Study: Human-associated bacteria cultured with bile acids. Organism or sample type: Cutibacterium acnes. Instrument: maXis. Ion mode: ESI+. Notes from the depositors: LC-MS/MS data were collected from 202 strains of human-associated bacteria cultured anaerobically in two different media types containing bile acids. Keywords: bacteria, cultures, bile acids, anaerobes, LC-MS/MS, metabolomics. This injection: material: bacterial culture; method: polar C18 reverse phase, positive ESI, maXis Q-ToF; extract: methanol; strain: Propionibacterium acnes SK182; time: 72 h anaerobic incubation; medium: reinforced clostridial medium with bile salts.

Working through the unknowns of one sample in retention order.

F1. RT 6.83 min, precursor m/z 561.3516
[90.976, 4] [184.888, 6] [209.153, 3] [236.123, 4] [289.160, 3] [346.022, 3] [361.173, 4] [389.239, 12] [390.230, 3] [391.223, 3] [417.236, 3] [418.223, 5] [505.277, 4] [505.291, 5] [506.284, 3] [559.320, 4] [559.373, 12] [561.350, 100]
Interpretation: Best ion formula, uncertain: C29H50N2NaO7+. A better scan would help confirm this.

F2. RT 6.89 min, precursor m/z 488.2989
[90.977, 3] [149.819, 1] [180.038, 1] [202.046, 1](C9H9NNaO3+) [217.928, 1] [241.090, 1] [278.148, 1] [284.819, 1] [353.273, 2] [358.155, 2] [360.203, 1] [432.234, 14](C22H35NNaO6+ (loss of C4H8)) [433.211, 1] [433.243, 3](C22H36NNaO6+•) [434.251, 4] [449.283, 1](C24H42NaO6+ (loss of C2HN)) [454.489, 1] [488.298, 100](C26H43NNaO6+ precursor)
Interpretation: Best ion formula, uncertain: C26H43NNaO6+. (p = 0.56)

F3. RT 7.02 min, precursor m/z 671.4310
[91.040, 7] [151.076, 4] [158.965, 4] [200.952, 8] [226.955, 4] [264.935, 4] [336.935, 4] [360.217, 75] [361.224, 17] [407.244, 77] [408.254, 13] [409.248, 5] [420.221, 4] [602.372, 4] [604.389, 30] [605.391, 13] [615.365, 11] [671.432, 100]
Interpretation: Neutral losses: C4H8 to 615.365. Fragments with one fitting formula: 91.040 C3H7O3+.
